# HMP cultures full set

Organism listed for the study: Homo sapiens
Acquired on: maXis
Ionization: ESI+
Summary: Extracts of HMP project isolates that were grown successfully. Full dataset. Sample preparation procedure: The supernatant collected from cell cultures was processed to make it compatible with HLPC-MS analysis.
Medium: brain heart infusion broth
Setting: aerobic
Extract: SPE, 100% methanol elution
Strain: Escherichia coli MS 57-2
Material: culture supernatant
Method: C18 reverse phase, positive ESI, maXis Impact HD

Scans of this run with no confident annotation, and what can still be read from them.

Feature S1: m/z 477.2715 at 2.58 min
86.0962:34[C5H12N+] 166.0861:30[C9H12NO2+] 171.1119:13[C8H15N2O2+] 183.1493:15[C10H19N2O+] 199.1070:24[C9H15N2O3+] 211.1439:15[C11H19N2O2+] 267.1347:31[C13H19N2O4+] 364.1887:100[C23H26NO3+ (CH11N3O3 lost)] 365.1940:16 477.2730:71[precursor]
Which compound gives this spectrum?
Likely formula C24H36N4O6 ([M+H]+, ion C24H37N4O6+).
Chance of each structure for C24H36N4O6 [M+H]+: CCC(C)C(N)C(=O)N1CCCC1C(=O)NC(C(=O)NC(Cc1ccccc1)C(=O)O)C(C)O (in silico) (0.08); CC(C)CC(N)C(=O)N1CCCC1C(=O)NC(C(=O)NC(Cc1ccccc1)C(=O)O)C(C)O (in silico) (0.05); not listed (0.87)

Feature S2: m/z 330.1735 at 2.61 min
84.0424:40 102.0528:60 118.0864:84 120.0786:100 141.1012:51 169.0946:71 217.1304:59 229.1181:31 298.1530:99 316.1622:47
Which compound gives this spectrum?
Small ions: 118.0864 C5H12NO2+.

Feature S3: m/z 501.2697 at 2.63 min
136.0751:49[C8H10NO+] 155.0817:21[C7H11N2O2+] 169.1317:14[C9H17N2O+] 181.0957:25[C9H13N2O2+] 197.1287:20[C10H17N2O2+] 213.0859:14[C9H13N2O4+] 215.1384:71[C10H19N2O3+] 226.1190:33[C10H16N3O3+] 230.1134:100[C9H16N3O4+] 272.1585:18[C12H22N3O4+]
Best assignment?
Best ion formula, uncertain: C26H37N4O6+. This spectrum alone may not be enough to confirm it.
Chance of each structure for C26H36N4O6 [M+H]+: CCC(C)C(NC(=O)C1CCCN1C(=O)C(Cc1ccccc1)NC(=O)C1CCCN1C=O)C(=O)O (in silico) (0.10); CC(C)CC(NC(=O)C1CCCN1C(=O)C(Cc1ccccc1)NC(=O)C1CCCN1C=O)C(=O)O (in silico) (0.05); not listed (0.85)

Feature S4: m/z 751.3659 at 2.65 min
136.0752:19[C8H10NO+] 169.1332:13[C9H17N2O+] 199.1066:14[C9H15N2O3+] 215.1394:19[C10H19N2O3+] 227.1027:12 263.1380:15[C14H19N2O3+] 344.1820:13 489.2359:29 653.3632:13[C34H49N6O7+ (C4H2O3 lost)] 751.3673:100[precursor]
Which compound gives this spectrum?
[M+H]+ of C38H50N6O10; a weak lead is CC(C)C(NC(=O)C1CCCN1C(=O)C(N)Cc1ccc(O)cc1)C(=O)NC(CCC(=O)O)C(=O)N1CCCC1C(=O)NC(Cc1ccccc1)C(=O)O or something close to it.
Chance of each structure for C38H50N6O10 [M+H]+: CC(C)C(NC(=O)C1CCCN1C(=O)C(N)Cc1ccc(O)cc1)C(=O)NC(CCC(=O)O)C(=O)N1CCCC1C(=O)NC(Cc1ccccc1)C(=O)O (0.33); CC(C)C(NC(=O)C(N)Cc1ccc(O)cc1)C(=O)N1CCCC1C(=O)NC(CCC(=O)O)C(=O)N1CCCC1C(=O)NC(Cc1ccccc1)C(=O)O (0.16); not listed (0.51)

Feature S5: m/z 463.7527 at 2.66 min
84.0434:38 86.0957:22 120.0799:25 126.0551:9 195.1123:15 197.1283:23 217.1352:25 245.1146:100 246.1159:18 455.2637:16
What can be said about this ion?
Small ions: 86.0957 C5H12N+. Possible markers: 86.0957 (leucine or isoleucine immonium).

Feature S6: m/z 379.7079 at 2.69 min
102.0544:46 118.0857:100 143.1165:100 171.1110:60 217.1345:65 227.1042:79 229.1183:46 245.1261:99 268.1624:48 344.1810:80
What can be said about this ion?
Small ions: 118.0857 C5H12NO2+, 102.0544 C4H8NO2+.

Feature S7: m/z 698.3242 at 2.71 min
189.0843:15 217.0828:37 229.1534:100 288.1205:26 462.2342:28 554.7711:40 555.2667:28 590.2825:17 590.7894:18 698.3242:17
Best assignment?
No confident match or formula.

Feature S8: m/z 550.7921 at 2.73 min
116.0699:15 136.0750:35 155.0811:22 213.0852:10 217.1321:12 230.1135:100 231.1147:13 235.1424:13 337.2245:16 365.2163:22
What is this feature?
Small ions: 116.0699 C5H10NO2+.

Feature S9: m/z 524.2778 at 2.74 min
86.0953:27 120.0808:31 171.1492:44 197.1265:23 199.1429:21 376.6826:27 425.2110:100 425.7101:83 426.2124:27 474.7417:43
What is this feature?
Small ions: 120.0808 C8H10N+, 86.0953 C5H12N+. Possible markers: 120.0808 (phenylalanine immonium), 86.0953 (leucine or isoleucine immonium).

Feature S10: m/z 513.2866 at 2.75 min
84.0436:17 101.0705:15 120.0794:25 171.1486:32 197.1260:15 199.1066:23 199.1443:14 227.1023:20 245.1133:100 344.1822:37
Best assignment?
Small ions: 101.0705 C4H9N2O+.

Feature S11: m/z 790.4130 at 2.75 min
120.0807:8[C8H10N+] 136.0757:18[C8H10NO+] 155.0817:15[C7H11N2O2+] 217.1332:8[C13H17N2O+] 229.1548:42[C11H21N2O3+] 233.1292:10[C13H17N2O2+] 261.1229:9[C14H17N2O3+] 286.1751:18 383.2294:19 790.4128:100[precursor]
What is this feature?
Likely CCC(C)C(NC(=O)C1CCCN1C(=O)CNC(=O)C1CCCN1C(=O)C(Cc1ccccc1)NC(=O)C1CCCN1C(=O)C(N)Cc1ccc(O)cc1)C(=O)O or a close isomer (C41H55N7O9, [M+H]+).
Chance of each structure for C41H55N7O9 [M+H]+: CCC(C)C(NC(=O)C1CCCN1C(=O)CNC(=O)C1CCCN1C(=O)C(Cc1ccccc1)NC(=O)C1CCCN1C(=O)C(N)Cc1ccc(O)cc1)C(=O)O (0.75); not listed (0.25)

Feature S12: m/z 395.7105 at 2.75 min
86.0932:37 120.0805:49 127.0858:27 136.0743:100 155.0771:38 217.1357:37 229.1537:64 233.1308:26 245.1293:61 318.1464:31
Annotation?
Small ions: 120.0805 C8H10N+. Possible markers: 120.0805 (phenylalanine immonium).

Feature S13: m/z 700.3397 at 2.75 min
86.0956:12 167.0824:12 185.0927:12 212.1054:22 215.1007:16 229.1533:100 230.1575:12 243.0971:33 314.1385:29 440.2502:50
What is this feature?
Small ions: 86.0956 C5H12N+.

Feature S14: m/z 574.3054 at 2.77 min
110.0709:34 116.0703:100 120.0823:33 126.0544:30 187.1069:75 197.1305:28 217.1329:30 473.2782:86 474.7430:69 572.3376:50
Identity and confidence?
Small ions: 116.0703 C5H10NO2+.

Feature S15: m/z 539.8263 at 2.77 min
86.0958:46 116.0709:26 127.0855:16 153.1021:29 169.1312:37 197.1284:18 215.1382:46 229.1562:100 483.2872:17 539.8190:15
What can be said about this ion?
Small ions: 116.0709 C5H10NO2+, 86.0958 C5H12N+. Possible markers: 86.0958 (leucine or isoleucine immonium).

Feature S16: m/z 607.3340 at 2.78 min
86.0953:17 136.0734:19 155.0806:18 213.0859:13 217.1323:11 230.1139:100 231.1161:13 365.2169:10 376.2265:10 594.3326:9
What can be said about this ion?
Small ions: 86.0953 C5H12N+. Possible markers: 86.0953 (leucine or isoleucine immonium).

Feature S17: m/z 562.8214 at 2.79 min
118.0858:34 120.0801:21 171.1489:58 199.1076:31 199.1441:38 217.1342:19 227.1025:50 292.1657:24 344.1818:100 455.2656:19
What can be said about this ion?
Small ions: 120.0801 C8H10N+, 118.0858 C5H12NO2+. Possible markers: 120.0801 (phenylalanine immonium).

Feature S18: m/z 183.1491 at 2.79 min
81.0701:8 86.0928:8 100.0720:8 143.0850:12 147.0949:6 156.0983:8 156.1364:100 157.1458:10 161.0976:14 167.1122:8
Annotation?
Composition C10H19N2O+; not identified further. This scan alone may not settle the call. Some main peaks are unassigned, so the spectrum may be mixed.

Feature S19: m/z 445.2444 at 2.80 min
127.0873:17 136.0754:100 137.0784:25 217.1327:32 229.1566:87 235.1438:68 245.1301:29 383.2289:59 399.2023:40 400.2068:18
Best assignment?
Losses from the precursor: C2H6O to 399.2023. Small ions: 127.0873 C6H11N2O+.

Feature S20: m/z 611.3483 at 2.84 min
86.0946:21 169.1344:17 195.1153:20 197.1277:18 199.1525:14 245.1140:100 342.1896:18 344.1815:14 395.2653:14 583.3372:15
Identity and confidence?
Small ions: 169.1344 C9H17N2O+.

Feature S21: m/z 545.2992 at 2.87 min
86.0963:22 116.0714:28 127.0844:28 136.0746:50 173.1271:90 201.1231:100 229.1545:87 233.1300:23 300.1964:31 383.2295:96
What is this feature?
Small ions: 116.0714 C5H10NO2+, 86.0963 C5H12N+. Possible markers: 86.0963 (leucine or isoleucine immonium).

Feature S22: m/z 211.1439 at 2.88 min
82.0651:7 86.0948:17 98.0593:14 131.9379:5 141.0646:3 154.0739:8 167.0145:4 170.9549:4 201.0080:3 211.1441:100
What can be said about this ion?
Likely formula C11H18N2O2 ([M+H]+, ion C11H19N2O2+).

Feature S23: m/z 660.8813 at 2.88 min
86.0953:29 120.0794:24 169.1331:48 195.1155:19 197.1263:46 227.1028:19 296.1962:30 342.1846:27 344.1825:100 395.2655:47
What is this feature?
Small ions: 86.0953 C5H12N+. Possible markers: 86.0953 (leucine or isoleucine immonium).

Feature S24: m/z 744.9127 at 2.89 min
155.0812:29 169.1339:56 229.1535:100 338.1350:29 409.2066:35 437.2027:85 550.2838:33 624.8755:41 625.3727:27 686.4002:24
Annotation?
Small ions: 169.1339 C9H17N2O+.

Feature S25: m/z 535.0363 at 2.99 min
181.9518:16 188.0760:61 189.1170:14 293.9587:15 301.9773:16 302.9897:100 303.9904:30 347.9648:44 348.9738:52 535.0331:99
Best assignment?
Unassigned.

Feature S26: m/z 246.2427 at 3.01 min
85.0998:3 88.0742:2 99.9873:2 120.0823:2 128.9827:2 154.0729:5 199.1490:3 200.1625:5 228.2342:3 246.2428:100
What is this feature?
Best ion formula, uncertain: C14H32NO2+.

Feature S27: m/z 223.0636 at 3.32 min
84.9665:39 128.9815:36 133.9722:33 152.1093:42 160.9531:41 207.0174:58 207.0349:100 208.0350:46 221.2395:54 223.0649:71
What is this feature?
Reads as siloxane background ion. This scan alone may not settle the call.

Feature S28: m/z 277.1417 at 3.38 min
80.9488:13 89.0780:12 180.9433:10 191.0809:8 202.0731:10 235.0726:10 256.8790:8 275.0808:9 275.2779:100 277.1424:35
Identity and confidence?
Composition C14H22NaO4+; not identified further. Another ion of the same compound would help confirm this. Some main peaks are unassigned, so the spectrum may be mixed.

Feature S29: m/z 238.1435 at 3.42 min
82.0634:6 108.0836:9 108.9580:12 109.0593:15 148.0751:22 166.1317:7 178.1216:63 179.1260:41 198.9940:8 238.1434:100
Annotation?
Composition C13H20NO3+; not identified further. This scan alone may not settle the call.

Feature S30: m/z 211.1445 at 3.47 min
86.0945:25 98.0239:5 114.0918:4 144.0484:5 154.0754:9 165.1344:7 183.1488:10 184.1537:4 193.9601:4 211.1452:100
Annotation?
Likely formula C11H18N2O2 ([M+H]+, ion C11H19N2O2+).

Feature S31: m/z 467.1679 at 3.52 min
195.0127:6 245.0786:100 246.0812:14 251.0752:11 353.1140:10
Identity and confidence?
Reads as metal adduct ion.

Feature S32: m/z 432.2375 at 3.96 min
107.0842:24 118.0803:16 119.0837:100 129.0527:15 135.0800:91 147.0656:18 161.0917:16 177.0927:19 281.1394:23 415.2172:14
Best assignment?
Composition C24H34NO6+; not identified further.

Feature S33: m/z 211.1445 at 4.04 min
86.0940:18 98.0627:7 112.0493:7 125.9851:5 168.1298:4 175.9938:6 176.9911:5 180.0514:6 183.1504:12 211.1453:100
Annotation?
Likely formula C11H18N2O2 ([M+H]+, ion C11H19N2O2+).

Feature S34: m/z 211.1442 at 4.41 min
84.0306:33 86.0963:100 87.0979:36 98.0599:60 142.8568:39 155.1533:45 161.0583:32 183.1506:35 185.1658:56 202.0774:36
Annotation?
Small ions: 155.1533 C9H19N2+, 86.0963 C5H12N+. Possible markers: 86.0963 (leucine or isoleucine immonium).
